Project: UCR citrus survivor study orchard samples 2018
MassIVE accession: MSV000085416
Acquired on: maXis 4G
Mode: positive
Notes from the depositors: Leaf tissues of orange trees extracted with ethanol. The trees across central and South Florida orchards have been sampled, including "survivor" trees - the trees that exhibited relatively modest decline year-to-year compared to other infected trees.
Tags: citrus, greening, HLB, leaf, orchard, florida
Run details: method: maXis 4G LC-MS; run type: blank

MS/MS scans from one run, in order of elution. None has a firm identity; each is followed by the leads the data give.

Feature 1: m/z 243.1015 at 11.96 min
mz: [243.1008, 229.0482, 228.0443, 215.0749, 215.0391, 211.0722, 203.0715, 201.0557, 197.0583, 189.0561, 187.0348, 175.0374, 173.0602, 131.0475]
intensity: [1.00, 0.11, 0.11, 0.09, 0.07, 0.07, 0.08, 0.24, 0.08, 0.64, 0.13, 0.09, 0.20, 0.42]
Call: Composition C15H15O3+; not identified further. A better scan would help confirm this.

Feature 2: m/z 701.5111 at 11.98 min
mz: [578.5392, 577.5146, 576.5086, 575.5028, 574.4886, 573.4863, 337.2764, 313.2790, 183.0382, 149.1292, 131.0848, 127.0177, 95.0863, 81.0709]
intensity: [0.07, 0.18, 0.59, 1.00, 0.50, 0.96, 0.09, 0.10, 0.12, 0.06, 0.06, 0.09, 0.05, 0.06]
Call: [M+H]+ of C39H73O8P; a weak lead is 1-palmitoyl-2-linoleoyl-glycero-3-phosphoethanol, CCCCCC=CCC=CCCCCCCCC(=O)OC(COC(=O)CCCCCCCCCCCCCCC)COP(=O)(O)OCC or something close to it. Likely class: Glycerophospholipids. Confidence 0.53.
Peak assignments: 95.0863: C7H11+; 131.0848: C10H11+; 573.4863: C37H65O4+; 575.5028: C37H67O4+; 576.5086: C37H68O4+•
Candidates for C39H73O8P [M+H]+, with the chance of each: 1-palmitoyl-2-linoleoyl-glycero-3-phosphoethanol, CCCCCC=CCC=CCCCCCCCC(=O)OC(COC(=O)CCCCCCCCCCCCCCC)COP(=O)(O)OCC, p=53%; CCCCCC=CCC=CCCCCCCCC(=O)OCC(COP(=O)(O)OCC)OC(=O)CCCCCCCCCCCCCCC, p=13%; CCCCCC=CCC=CCCCCCCCC(=O)OC(COC(=O)C(C)CCCCCCCCCCCCC)COP(=O)(O)OCC, p=3%; none of these, p=31%

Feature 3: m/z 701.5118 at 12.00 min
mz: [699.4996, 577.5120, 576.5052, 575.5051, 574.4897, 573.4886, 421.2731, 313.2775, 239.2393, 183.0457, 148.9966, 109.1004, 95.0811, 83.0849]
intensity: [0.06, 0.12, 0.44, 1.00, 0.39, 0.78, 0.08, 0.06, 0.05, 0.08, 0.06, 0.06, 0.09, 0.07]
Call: [M+H]+ of C39H73O8P; a weak lead is 1-palmitoyl-2-linoleoyl-glycero-3-phosphoethanol, CCCCCC=CCC=CCCCCCCCC(=O)OC(COC(=O)CCCCCCCCCCCCCCC)COP(=O)(O)OCC or something close to it. Likely class: Glycerophospholipids. Confidence 0.57.
Peak assignments: 83.0849: C6H11+; 109.1004: C8H13+; 421.2731: C21H42O6P+; 573.4886: C37H65O4+; 575.5051: C37H67O4+
Candidates for C39H73O8P [M+H]+, with the chance of each: 1-palmitoyl-2-linoleoyl-glycero-3-phosphoethanol, CCCCCC=CCC=CCCCCCCCC(=O)OC(COC(=O)CCCCCCCCCCCCCCC)COP(=O)(O)OCC, p=57%; CCCCCC=CCC=CCCCCCCCC(=O)OCC(COP(=O)(O)OCC)OC(=O)CCCCCCCCCCCCCCC, p=9%; none of these, p=34%

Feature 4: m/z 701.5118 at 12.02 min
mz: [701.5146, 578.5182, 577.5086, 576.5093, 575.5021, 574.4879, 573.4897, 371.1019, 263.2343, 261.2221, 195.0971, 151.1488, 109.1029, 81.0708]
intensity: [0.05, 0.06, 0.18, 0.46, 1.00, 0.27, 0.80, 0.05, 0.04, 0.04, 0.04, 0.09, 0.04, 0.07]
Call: [M+H]+ of C39H73O8P; a weak lead is 1-palmitoyl-2-linoleoyl-glycero-3-phosphoethanol, CCCCCC=CCC=CCCCCCCCC(=O)OC(COC(=O)CCCCCCCCCCCCCCC)COP(=O)(O)OCC or something close to it. Likely class: Glycerophospholipids. Confidence 0.52.
Peak assignments: 81.0708: C6H9+; 151.1488: C11H19+; 261.2221: C18H29O+; 573.4897: C37H65O4+; 575.5021: C37H67O4+; 576.5093: C37H68O4+•; 701.5146: C39H74O8P+ precursor
Candidates for C39H73O8P [M+H]+, with the chance of each: 1-palmitoyl-2-linoleoyl-glycero-3-phosphoethanol, CCCCCC=CCC=CCCCCCCCC(=O)OC(COC(=O)CCCCCCCCCCCCCCC)COP(=O)(O)OCC, p=52%; CCCCCC=CCC=CCCCCCCCC(=O)OCC(COP(=O)(O)OCC)OC(=O)CCCCCCCCCCCCCCC, p=13%; CCCCCC=CCC=CCCCCCCCC(=O)OC(COC(=O)C(C)CCCCCCCCCCCCC)COP(=O)(O)OCC, p=3%; none of these, p=32%

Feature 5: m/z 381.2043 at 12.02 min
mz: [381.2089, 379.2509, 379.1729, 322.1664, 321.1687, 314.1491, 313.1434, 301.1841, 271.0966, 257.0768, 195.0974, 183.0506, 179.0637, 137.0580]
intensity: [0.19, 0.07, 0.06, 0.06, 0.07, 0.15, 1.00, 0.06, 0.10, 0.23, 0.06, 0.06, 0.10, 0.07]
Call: Best ion formula, uncertain: C22H30NaO4+.

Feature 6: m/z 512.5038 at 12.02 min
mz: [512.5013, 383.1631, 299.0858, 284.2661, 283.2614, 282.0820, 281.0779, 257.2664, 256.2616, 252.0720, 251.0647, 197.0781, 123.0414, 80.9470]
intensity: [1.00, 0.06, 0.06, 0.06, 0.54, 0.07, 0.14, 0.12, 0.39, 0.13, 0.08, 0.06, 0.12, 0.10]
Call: Best ion formula, uncertain: C32H66NO3+.

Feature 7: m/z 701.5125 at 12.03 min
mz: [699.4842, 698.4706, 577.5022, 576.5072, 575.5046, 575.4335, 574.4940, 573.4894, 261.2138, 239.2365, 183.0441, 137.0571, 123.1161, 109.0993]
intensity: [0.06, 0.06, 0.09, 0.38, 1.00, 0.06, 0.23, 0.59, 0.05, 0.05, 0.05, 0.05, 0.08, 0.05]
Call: [M+H]+ of C39H73O8P; a weak lead is 1-palmitoyl-2-linoleoyl-glycero-3-phosphoethanol, CCCCCC=CCC=CCCCCCCCC(=O)OC(COC(=O)CCCCCCCCCCCCCCC)COP(=O)(O)OCC or something close to it. Likely class: Glycerophospholipids. Confidence 0.53.
Peak assignments: 123.1161: C9H15+; 183.0441: C12H7O2+; 239.2365: C16H31O+; 573.4894: C37H65O4+; 575.5046: C37H67O4+
Candidates for C39H73O8P [M+H]+, with the chance of each: 1-palmitoyl-2-linoleoyl-glycero-3-phosphoethanol, CCCCCC=CCC=CCCCCCCCC(=O)OC(COC(=O)CCCCCCCCCCCCCCC)COP(=O)(O)OCC, p=53%; CCCCCC=CCC=CCCCCCCCC(=O)OCC(COP(=O)(O)OCC)OC(=O)CCCCCCCCCCCCCCC, p=13%; CCCCCC=CCC=CCCCCCCCC(=O)OC(COC(=O)C(C)CCCCCCCCCCCCC)COP(=O)(O)OCC, p=3%; none of these, p=31%

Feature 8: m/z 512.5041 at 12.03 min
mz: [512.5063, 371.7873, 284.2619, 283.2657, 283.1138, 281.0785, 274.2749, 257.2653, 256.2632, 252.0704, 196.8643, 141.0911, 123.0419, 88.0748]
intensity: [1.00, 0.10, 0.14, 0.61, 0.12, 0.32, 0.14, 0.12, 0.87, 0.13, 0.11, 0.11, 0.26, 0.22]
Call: Composition C32H66NO3+; not identified further.

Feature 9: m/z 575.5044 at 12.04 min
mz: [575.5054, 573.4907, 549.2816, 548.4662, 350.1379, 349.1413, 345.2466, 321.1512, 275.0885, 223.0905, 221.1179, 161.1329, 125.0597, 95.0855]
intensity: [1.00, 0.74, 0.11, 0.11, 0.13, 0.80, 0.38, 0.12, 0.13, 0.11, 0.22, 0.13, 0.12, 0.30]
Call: Small ions: 161.1329 C12H17+, 125.0597 C7H9O2+, 95.0855 C7H11+.

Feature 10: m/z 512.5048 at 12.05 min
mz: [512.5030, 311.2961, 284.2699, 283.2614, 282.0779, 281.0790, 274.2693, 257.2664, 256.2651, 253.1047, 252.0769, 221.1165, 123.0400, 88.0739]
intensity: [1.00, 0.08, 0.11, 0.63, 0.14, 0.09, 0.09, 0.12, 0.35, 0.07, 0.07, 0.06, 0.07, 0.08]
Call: Best ion formula, uncertain: C32H66NO3+.

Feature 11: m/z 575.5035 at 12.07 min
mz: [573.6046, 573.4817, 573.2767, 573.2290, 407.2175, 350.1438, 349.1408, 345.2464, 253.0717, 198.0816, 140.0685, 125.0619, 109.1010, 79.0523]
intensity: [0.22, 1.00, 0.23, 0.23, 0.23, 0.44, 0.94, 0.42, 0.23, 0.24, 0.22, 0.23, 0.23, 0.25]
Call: Small ions: 109.1010 C8H13+.

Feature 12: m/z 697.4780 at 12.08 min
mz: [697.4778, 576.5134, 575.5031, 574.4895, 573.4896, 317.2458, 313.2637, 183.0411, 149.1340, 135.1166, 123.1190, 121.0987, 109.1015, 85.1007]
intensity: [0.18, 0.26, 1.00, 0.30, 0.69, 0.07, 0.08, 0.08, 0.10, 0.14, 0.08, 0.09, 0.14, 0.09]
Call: Ion C39H70O8P+, likely [M+H]+ of C39H69O8P; structure open. A better scan would help confirm this. Confidence 0.71.
Peak assignments: 85.1007: C6H13+; 109.1015: C8H13+; 135.1166: C10H15+; 183.0411: C5H12O5P+; 317.2458: C21H33O2+; 573.4896: C37H65O4+; 575.5031: C37H67O4+; 576.5134: C37H68O4+•; 697.4778: C39H70O8P+ precursor
Candidates for C39H69O8P [M+H]+, with the chance of each: CCC=CCC=CCC=CCCCCCCCC(=O)OC(COC(=O)CCCCCCCC=CCCCCCC)COP(=O)(O)OCC, p=11%; CCC=CCC=CCC=CCCCCCCCCCC(=O)OC(COC(=O)CCCCCCCC=CCCCC)COP(=O)(O)OCC, p=9%; CCCC=CCC=CCCCCCCCC(=O)OCC(COP(=O)(O)OCC)OC(=O)CCCCCCCC=CCC=CCCCCC, p=9%; CCC=CCC=CCC=CCCCCCC(=O)OC(COC(=O)CCCCCCCC=CCCCCCCCC)COP(=O)(O)OCC, p=5%; CCC=CCC=CCC=CCC=CCCCCC(=O)OC(COC(=O)CCCCCCCCCCCCCCC)COP(=O)(O)OCC, p=4%; none of these, p=62%

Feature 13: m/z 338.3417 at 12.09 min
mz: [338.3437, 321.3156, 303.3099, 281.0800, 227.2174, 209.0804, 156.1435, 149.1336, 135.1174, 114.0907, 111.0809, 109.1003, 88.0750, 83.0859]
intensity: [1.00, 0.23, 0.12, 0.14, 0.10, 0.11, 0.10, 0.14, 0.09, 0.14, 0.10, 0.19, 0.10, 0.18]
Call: Composition C22H44NO+; not identified further.

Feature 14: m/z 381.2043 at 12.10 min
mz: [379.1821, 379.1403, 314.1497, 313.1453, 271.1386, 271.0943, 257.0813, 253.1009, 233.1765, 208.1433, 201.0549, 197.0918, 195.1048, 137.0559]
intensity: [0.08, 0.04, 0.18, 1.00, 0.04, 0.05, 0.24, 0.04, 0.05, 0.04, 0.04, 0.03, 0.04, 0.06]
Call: Best ion formula, uncertain: C22H30NaO4+.

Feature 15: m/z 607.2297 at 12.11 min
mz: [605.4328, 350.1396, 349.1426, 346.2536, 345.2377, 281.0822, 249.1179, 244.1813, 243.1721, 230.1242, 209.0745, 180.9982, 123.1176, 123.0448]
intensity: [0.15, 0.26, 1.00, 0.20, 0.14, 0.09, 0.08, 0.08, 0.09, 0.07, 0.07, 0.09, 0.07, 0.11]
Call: Small ions: 123.1176 C9H15+, 123.0448 C7H7O2+.

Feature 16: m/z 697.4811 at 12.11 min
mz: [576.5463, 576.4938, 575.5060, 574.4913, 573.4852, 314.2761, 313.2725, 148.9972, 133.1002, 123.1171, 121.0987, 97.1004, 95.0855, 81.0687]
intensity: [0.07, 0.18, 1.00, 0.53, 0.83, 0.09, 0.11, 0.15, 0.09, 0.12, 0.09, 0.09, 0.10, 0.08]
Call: Tentatively the lipid PA 36:4 (C39H69O8P, [M+H]+). Confidence 0.57.
Peak assignments: 95.0855: C7H11+; 97.1004: C7H13+; 123.1171: C9H15+; 133.1002: C10H13+; 313.2725: C19H37O3+; 573.4852: C37H65O4+; 575.5060: C37H67O4+

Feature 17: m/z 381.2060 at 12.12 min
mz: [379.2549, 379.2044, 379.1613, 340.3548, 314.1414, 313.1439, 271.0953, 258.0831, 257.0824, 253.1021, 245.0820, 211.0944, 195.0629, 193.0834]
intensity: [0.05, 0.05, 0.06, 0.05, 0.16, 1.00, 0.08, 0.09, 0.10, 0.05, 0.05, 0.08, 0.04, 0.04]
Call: Best ion formula, uncertain: C24H29O4+. Confidence 0.57.
Peak assignments: 245.0820: C14H13O4+; 271.0953: C16H15O4+; 313.1439: C19H21O4+
Candidates for C24H28O4 [M+H]+, with the chance of each: Ponfolin, C=CC(C)(C)Oc1c2c(c(C(C)(C)C=C)c3oc(=O)ccc13)OC(C)(C)C=C2, p=20%; Kinocoumarin, C=CC(C)(C)C1=Cc2c(c(C(C)(C)C=C)c3oc(=O)ccc3c2O)OC1(C)C, p=4%; none of these, p=76%

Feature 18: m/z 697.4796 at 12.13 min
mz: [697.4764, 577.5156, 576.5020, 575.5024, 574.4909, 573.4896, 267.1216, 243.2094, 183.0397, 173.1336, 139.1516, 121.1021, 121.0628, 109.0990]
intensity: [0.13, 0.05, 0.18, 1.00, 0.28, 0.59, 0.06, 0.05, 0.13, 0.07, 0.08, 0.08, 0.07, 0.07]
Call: Ion C39H70O8P+, likely [M+H]+ of C39H69O8P; structure open. A better scan would help confirm this. Confidence 0.74.
Peak assignments: 121.1021: C9H13+; 243.2094: C18H27+; 267.1216: C14H19O5+; 573.4896: C37H65O4+; 575.5024: C37H67O4+; 577.5156: C37H69O4+; 697.4764: C39H70O8P+ precursor
Candidates for C39H69O8P [M+H]+, with the chance of each: CCC=CCC=CCC=CCCCCCCCC(=O)OC(COC(=O)CCCCCCCC=CCCCCCC)COP(=O)(O)OCC, p=12%; CCC=CCC=CCC=CCCCCCCCCCC(=O)OC(COC(=O)CCCCCCCC=CCCCC)COP(=O)(O)OCC, p=10%; CCCC=CCC=CCCCCCCCC(=O)OCC(COP(=O)(O)OCC)OC(=O)CCCCCCCC=CCC=CCCCCC, p=10%; CCC=CCC=CCC=CCCCCCC(=O)OC(COC(=O)CCCCCCCC=CCCCCCCCC)COP(=O)(O)OCC, p=5%; CCC=CCC=CCC=CCC=CCCCCC(=O)OC(COC(=O)CCCCCCCCCCCCCCC)COP(=O)(O)OCC, p=5%; none of these, p=58%

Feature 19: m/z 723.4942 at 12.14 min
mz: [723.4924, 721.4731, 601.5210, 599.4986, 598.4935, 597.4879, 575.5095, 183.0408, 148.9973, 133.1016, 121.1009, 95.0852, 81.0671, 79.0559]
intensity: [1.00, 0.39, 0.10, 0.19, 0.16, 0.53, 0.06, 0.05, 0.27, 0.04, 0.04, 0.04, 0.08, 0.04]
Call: Best ion formula, uncertain: C41H72O8P+. A better scan would help confirm this.

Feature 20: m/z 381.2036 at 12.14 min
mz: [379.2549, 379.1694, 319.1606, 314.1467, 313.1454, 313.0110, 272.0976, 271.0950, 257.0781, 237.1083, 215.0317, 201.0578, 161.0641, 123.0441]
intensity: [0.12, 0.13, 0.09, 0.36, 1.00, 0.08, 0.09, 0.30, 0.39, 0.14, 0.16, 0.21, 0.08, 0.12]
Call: Best ion formula, uncertain: C22H30NaO4+.

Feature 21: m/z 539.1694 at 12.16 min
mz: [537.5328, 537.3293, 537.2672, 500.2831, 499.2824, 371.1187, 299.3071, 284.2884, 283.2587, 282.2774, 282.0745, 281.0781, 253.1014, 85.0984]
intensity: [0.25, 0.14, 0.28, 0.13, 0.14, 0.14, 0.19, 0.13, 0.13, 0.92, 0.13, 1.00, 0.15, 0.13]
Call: Best ion formula, uncertain: C30H28NaO8+. A better scan would help confirm this. Much of the strong signal is not assigned to this ion.

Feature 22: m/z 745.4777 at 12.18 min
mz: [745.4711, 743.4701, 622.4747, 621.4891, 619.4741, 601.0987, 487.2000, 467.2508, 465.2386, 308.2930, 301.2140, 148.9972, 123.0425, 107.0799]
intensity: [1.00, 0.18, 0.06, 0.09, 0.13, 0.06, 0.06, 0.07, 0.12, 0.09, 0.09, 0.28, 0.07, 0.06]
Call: Unassigned.

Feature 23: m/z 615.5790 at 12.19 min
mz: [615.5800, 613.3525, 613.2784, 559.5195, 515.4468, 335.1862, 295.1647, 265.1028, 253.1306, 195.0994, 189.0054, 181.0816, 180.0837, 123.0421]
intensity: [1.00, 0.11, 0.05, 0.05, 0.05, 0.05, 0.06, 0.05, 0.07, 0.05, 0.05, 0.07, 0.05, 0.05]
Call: Best ion formula, uncertain: C38H76N2NaO2+. This ion alone may not settle the call.

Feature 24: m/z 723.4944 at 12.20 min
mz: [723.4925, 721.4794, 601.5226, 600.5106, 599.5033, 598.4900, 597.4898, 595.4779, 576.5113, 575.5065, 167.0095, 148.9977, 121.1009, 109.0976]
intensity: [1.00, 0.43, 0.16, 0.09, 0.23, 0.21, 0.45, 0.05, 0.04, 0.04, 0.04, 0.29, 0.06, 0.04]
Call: Ion C41H72O8P+, likely [M+H]+ of C41H71O8P; structure open. A better scan would help confirm this. Confidence 0.73.
Peak assignments: 121.1009: C9H13+; 167.0095: C4H8O5P+; 597.4898: C39H65O4+; 599.5033: C39H67O4+; 600.5106: C39H68O4+•; 723.4925: C41H72O8P+ precursor
Candidates for C41H71O8P [M+H]+, with the chance of each: CCC=CCC=CCC=CCC=CCCCCCCC(=O)OC(COC(=O)CCCCCCCC=CCCCCCC)COP(=O)(O)OCC, p=8%; CCC=CCC=CCC=CCC=CCCCCCCCCC(=O)OC(COC(=O)CCCCCCCC=CCCCC)COP(=O)(O)OCC, p=7%; CCC=CCC=CCC=CCCCCCC(=O)OC(COC(=O)CCCCCCCCCC=CCC=CCCCCC)COP(=O)(O)OCC, p=6%; CCC=CCC=CCC=CCCCCCCCCCC(=O)OC(COC(=O)CCCCCCCC=CCC=CCCC)COP(=O)(O)OCC, p=6%; CCC=CCC=CCC=CCC=CCCCCC(=O)OC(COC(=O)CCCCCCCC=CCCCCCCCC)COP(=O)(O)OCC, p=6%; none of these, p=67%

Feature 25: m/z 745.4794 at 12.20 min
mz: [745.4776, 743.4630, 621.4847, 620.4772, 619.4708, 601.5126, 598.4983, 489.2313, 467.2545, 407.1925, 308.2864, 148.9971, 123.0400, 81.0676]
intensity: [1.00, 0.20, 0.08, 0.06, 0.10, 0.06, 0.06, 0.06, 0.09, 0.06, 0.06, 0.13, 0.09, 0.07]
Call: Best ion formula, uncertain: C41H71NaO8P+. This ion alone may not settle the call.

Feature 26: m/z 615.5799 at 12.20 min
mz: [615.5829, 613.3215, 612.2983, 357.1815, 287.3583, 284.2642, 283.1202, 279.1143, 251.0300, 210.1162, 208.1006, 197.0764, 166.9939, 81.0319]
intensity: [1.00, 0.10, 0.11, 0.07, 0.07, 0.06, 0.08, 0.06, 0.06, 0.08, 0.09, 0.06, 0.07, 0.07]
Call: Best ion formula, uncertain: C38H76N2NaO2+. This ion alone may not settle the call.

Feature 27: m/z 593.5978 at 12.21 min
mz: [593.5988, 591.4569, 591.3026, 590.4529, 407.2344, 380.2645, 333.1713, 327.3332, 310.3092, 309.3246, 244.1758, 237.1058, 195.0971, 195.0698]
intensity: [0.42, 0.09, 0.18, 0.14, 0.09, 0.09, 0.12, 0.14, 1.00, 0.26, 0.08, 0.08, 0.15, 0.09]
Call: Ion C38H77N2O2+, likely [M+H]+ of C38H76N2O2; structure open. Confidence 0.75.
Peak assignments: 309.3246: C20H41N2+; 310.3092: C20H40NO+; 593.5988: C38H77N2O2+ precursor
Candidates for C38H76N2O2 [M+H]+, with the chance of each: CCCCCCCCCCCCCCCCCC(=O)NCCNC(=O)CCCCCCCCCCCCCCCCC, p=38%; CC(C)CCCCCCCCCCCCCCC(=O)NCCNC(=O)CCCCCCCCCCCCCCC(C)C, p=12%; none of these, p=50%

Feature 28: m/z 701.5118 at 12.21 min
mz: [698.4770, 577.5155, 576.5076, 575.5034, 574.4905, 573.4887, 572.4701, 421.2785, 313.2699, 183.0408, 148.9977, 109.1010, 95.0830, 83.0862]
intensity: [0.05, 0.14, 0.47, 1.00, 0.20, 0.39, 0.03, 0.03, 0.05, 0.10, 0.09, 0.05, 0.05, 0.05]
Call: [M+H]+ of C39H73O8P; a weak lead is 1-palmitoyl-2-linoleoyl-glycero-3-phosphoethanol, CCCCCC=CCC=CCCCCCCCC(=O)OC(COC(=O)CCCCCCCCCCCCCCC)COP(=O)(O)OCC or something close to it. Likely class: Glycerophospholipids. Confidence 0.54.
Peak assignments: 83.0862: C6H11+; 109.1010: C8H13+; 183.0408: C5H12O5P+; 573.4887: C37H65O4+; 575.5034: C37H67O4+; 577.5155: C37H69O4+
Candidates for C39H73O8P [M+H]+, with the chance of each: 1-palmitoyl-2-linoleoyl-glycero-3-phosphoethanol, CCCCCC=CCC=CCCCCCCCC(=O)OC(COC(=O)CCCCCCCCCCCCCCC)COP(=O)(O)OCC, p=54%; CCCCCC=CCC=CCCCCCCCC(=O)OCC(COP(=O)(O)OCC)OC(=O)CCCCCCCCCCCCCCC, p=13%; CCCCCC=CCC=CCCCCCCCC(=O)OC(COC(=O)C(C)CCCCCCCCCCCCC)COP(=O)(O)OCC, p=3%; none of these, p=30%

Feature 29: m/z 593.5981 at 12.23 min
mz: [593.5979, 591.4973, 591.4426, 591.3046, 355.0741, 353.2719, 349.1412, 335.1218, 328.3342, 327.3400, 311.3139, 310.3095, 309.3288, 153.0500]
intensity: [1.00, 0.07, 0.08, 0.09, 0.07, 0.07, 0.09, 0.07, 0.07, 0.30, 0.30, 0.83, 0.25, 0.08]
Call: [M+H]+ of C38H76N2O2; a weak lead is CCCCCCCCCCCCCCCCCC(=O)NCCNC(=O)CCCCCCCCCCCCCCCCC or something close to it.
